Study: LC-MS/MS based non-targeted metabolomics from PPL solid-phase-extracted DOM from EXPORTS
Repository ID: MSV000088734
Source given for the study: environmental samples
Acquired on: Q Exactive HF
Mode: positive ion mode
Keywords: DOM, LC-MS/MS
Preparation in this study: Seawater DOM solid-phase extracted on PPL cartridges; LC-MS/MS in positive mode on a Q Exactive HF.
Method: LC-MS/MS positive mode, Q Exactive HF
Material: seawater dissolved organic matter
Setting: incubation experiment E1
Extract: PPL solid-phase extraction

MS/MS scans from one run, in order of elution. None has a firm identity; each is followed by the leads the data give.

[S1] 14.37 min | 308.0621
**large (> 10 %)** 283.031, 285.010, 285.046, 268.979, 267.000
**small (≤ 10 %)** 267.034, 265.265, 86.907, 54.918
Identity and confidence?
Reads as metal adduct ion. Confidence 0.62.

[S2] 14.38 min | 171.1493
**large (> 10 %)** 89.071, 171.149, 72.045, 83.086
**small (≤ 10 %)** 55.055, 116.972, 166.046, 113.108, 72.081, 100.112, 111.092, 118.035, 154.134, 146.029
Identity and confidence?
C9H19N2O+; most likely C9H18N2O as [M+H]+. No structure assigned. Confidence 0.89.
Structure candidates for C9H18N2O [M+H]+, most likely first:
  3-Cyclohexyl-1,1-dimethylurea, CN(C)C(=O)NC1CCCCC1 (14%)
  not listed (86%)
Peak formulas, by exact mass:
  171.149: C9H19N2O+ (precursor)
  113.108: C6H13N2+ (C3H6O lost)
  111.092: C6H11N2+ (C3H8O lost)
  100.112: C6H14N+ (C3H5NO lost)
  89.071: C3H9N2O+ (C6H10 lost)
  83.086: C6H11+ (C3H8N2O lost)
  72.081: C4H10N+ (C5H9NO lost)
  72.045: C3H6NO+ (C6H13N lost)
  55.055: C4H7+

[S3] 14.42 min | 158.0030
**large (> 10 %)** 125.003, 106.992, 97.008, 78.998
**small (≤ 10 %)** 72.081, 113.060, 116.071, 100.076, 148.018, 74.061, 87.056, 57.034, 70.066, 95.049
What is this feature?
Unknown.

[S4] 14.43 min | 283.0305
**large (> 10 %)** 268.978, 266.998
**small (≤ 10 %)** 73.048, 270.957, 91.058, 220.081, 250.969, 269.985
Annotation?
Reads as inorganic or metal-containing ion. Confidence 0.80.

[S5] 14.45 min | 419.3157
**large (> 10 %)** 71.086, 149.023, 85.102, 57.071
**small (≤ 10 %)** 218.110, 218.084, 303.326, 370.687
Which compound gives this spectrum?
C26H43O4+; most likely C26H42O4 as [M+H]+. No structure assigned. Likely class: Benzene and substituted derivatives. Confidence 0.98.
Structure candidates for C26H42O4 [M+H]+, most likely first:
  Diisononyl phthalate, CC(C)CCCCCCOC(=O)c1ccccc1C(=O)OCCCCCCC(C)C (30%)
  Bis(3,5,5-trimethylhexyl) phthalate, CC(CCOC(=O)c1ccccc1C(=O)OCCC(C)CC(C)(C)C)CC(C)(C)C (5%)
  bis(2,4-dimethylheptyl) benzene-1,2-dicarboxylate, CCCC(C)CC(C)COC(=O)c1ccccc1C(=O)OCC(C)CC(C)CCC (3%)
  not listed (62%)
Peak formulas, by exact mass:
  149.023: C8H5O3+
  85.102: C6H13+
  71.086: C5H11+
  57.071: C4H9+

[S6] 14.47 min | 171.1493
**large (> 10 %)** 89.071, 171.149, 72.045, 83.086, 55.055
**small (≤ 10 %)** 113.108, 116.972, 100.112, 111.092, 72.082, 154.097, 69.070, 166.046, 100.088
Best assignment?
C9H19N2O+; most likely C9H18N2O as [M+H]+. No structure assigned. Confidence 0.90.
Structure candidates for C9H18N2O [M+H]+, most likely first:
  3-Cyclohexyl-1,1-dimethylurea, CN(C)C(=O)NC1CCCCC1 (14%)
  not listed (86%)
Peak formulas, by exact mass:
  171.149: C9H19N2O+ (precursor)
  113.108: C6H13N2+ (C3H6O lost)
  111.092: C6H11N2+ (C3H8O lost)
  100.112: C6H14N+ (C3H5NO lost)
  89.071: C3H9N2O+ (C6H10 lost)
  83.086: C6H11+ (C3H8N2O lost)
  72.045: C3H6NO+ (C6H13N lost)
  55.055: C4H7+

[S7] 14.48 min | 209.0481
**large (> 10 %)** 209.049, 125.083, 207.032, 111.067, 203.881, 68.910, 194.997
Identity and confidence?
Reads as inorganic or metal-containing ion. This scan alone may not settle the call. Confidence 0.78.

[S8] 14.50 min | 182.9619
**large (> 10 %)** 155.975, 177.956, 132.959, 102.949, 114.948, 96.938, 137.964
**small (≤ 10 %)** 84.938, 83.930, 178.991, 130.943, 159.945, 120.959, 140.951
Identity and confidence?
Reads as inorganic or metal-containing ion. Confidence 0.80.

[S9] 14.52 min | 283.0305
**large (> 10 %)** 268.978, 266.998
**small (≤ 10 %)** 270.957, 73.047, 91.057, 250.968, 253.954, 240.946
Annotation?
Reads as inorganic or metal-containing ion. Confidence 0.80.

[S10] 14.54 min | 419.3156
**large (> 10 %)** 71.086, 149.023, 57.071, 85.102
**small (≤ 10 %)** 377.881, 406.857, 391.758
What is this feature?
C26H43O4+; most likely C26H42O4 as [M+H]+. No structure assigned. Likely class: Benzene and substituted derivatives. Confidence 0.98.
Structure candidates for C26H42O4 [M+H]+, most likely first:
  Diisononyl phthalate, CC(C)CCCCCCOC(=O)c1ccccc1C(=O)OCCCCCCC(C)C (30%)
  Bis(3,5,5-trimethylhexyl) phthalate, CC(CCOC(=O)c1ccccc1C(=O)OCCC(C)CC(C)(C)C)CC(C)(C)C (5%)
  bis(2,4-dimethylheptyl) benzene-1,2-dicarboxylate, CCCC(C)CC(C)COC(=O)c1ccccc1C(=O)OCC(C)CC(C)CCC (3%)
  not listed (62%)
Peak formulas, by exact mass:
  149.023: C8H5O3+
  85.102: C6H13+
  71.086: C5H11+
  57.071: C4H9+

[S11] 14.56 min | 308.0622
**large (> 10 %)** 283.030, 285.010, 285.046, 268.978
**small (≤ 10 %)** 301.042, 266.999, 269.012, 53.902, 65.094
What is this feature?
Reads as metal adduct ion. Confidence 0.62.

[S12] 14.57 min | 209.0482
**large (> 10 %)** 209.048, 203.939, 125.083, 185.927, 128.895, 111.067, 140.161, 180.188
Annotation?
Reads as inorganic or metal-containing ion. This scan alone may not settle the call. Confidence 0.78.

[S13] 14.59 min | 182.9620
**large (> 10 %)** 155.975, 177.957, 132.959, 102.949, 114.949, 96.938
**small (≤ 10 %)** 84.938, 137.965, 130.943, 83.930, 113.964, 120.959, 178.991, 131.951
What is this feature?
Reads as inorganic or metal-containing ion. Confidence 0.80.

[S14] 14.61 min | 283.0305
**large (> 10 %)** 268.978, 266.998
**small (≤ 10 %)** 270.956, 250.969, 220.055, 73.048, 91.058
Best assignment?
Reads as inorganic or metal-containing ion. Confidence 0.80.

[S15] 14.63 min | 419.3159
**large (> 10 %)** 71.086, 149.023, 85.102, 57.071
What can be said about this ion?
C26H43O4+; most likely C26H42O4 as [M+H]+. No structure assigned. Likely class: Benzene and substituted derivatives. Confidence 0.99.
Structure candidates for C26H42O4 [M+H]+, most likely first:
  Diisononyl phthalate, CC(C)CCCCCCOC(=O)c1ccccc1C(=O)OCCCCCCC(C)C (30%)
  Bis(3,5,5-trimethylhexyl) phthalate, CC(CCOC(=O)c1ccccc1C(=O)OCCC(C)CC(C)(C)C)CC(C)(C)C (5%)
  bis(2,4-dimethylheptyl) benzene-1,2-dicarboxylate, CCCC(C)CC(C)COC(=O)c1ccccc1C(=O)OCC(C)CC(C)CCC (3%)
  not listed (62%)
Peak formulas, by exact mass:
  149.023: C8H5O3+
  85.102: C6H13+
  71.086: C5H11+
  57.071: C4H9+

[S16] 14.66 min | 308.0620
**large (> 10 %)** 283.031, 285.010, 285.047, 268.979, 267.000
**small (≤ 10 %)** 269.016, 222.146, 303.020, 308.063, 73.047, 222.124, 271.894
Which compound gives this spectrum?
Reads as metal adduct ion. Confidence 0.62.

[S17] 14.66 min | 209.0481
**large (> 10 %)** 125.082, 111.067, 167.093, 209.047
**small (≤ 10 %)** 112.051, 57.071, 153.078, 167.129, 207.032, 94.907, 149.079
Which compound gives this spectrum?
Reads as inorganic or metal-containing ion. This scan alone may not settle the call. Confidence 0.78.

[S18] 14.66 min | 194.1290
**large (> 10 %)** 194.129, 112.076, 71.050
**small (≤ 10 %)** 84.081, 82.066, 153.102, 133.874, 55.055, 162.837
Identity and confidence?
C10H16N3O+; most likely C10H15N3O as [M+H]+. No structure assigned. Confidence 0.71.
Peak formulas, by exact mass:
  194.129: C10H16N3O+ (precursor)
  153.102: C8H13N2O+ (C2H3N lost)
  112.076: C6H10NO+ (C4H6N2 lost)
  84.081: C5H10N+
  82.066: C5H8N+
  71.050: C4H7O+
  55.055: C4H7+

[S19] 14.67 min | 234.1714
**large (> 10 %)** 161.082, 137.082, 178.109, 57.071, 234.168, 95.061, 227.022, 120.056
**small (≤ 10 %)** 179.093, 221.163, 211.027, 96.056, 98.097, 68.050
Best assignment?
C12H20N5+; most likely C12H19N5 as [M+H]+. No structure assigned. Confidence 0.75.
Peak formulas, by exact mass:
  178.109: C8H12N5+ (C4H8 lost)
  161.082: C8H9N4+ (C4H11N lost)
  137.082: C6H9N4+ (C6H11N lost)
  120.056: C6H6N3+
  98.097: C6H12N+
  96.056: C4H6N3+
  95.061: C5H7N2+
  68.050: C4H6N+
  57.071: C4H9+

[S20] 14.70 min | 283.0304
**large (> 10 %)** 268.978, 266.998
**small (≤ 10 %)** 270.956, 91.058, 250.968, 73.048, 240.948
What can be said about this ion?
Reads as inorganic or metal-containing ion. Confidence 0.80.

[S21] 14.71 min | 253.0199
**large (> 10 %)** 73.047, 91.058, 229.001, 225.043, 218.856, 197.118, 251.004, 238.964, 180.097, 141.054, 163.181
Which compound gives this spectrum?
Reads as iron adduct ion (FeC7H17O4S+). Confidence 0.92.

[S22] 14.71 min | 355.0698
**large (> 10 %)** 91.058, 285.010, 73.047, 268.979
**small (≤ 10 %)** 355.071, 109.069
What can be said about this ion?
Reads as siloxane background ion. Confidence 0.95.

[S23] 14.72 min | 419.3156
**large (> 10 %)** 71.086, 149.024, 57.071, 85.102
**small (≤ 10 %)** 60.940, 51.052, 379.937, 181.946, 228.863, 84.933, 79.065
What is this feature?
C26H43O4+; most likely C26H42O4 as [M+H]+. No structure assigned. Likely class: Benzene and substituted derivatives. Confidence 0.97.
Structure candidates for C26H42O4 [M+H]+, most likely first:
  Diisononyl phthalate, CC(C)CCCCCCOC(=O)c1ccccc1C(=O)OCCCCCCC(C)C (30%)
  Bis(3,5,5-trimethylhexyl) phthalate, CC(CCOC(=O)c1ccccc1C(=O)OCCC(C)CC(C)(C)C)CC(C)(C)C (5%)
  bis(2,4-dimethylheptyl) benzene-1,2-dicarboxylate, CCCC(C)CC(C)COC(=O)c1ccccc1C(=O)OCC(C)CC(C)CCC (3%)
  not listed (62%)
Peak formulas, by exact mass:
  149.024: C8H5O3+
  85.102: C6H13+
  71.086: C5H11+
  57.071: C4H9+

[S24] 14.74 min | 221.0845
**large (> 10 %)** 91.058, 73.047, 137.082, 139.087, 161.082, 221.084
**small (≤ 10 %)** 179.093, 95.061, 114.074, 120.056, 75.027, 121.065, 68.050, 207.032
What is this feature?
Reads as metal adduct ion. Confidence 0.97.

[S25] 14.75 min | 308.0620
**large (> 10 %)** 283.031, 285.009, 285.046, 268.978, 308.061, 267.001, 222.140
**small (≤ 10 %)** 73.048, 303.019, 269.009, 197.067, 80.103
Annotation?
Reads as metal adduct ion. Confidence 0.62.

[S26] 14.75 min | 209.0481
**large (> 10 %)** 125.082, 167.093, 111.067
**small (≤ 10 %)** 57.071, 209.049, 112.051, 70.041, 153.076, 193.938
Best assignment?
Reads as inorganic or metal-containing ion. This scan alone may not settle the call. Confidence 0.78.

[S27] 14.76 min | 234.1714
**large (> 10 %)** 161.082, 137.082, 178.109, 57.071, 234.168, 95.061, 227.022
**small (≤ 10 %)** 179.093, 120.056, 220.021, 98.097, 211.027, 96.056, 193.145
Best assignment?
C12H20N5+; most likely C12H19N5 as [M+H]+. No structure assigned. Confidence 0.75.
Peak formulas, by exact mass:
  193.145: C10H17N4+ (C2H3N lost)
  178.109: C8H12N5+ (C4H8 lost)
  161.082: C8H9N4+ (C4H11N lost)
  137.082: C6H9N4+ (C6H11N lost)
  120.056: C6H6N3+
  98.097: C6H12N+
  96.056: C4H6N3+
  95.061: C5H7N2+
  57.071: C4H9+

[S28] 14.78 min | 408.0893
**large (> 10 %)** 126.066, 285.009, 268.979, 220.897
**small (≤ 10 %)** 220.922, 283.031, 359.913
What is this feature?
Reads as siloxane background ion. Confidence 0.95.

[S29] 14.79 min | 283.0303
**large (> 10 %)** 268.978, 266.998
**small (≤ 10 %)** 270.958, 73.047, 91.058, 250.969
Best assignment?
Reads as inorganic or metal-containing ion. Confidence 0.80.
